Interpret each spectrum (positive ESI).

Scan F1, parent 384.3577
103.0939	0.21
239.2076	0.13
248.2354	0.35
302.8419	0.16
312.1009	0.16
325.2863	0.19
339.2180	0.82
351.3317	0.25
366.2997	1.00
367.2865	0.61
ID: Neutral losses: C3H9N to 325.2863. Elutes at 16.7 min.

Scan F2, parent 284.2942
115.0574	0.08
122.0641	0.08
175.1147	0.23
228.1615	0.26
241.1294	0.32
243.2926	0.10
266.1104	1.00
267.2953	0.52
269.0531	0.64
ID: Tentative composition C18H38NO+. Some main peaks are unassigned, so the spectrum may be mixed. Elutes at 16.2 min.

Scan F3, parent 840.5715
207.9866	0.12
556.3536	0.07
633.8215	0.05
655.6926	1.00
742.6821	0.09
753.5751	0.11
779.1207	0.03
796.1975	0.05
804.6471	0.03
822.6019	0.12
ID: Tentative composition C46H83NO10P+. Some main peaks are unassigned, so the spectrum may be mixed. Elutes at 16.5 min.

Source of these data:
Species: Mus musculus
MS platform: LTQ Orbitrap Velos
Study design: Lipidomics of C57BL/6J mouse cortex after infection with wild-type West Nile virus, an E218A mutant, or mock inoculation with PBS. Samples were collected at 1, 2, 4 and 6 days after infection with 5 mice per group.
Material: brain cortex
Strain: C57BL/6J
Extract: MPLEx chloroform/methanol, lipid phase
Treatment: mock (PBS)
Time: 4 days
Method: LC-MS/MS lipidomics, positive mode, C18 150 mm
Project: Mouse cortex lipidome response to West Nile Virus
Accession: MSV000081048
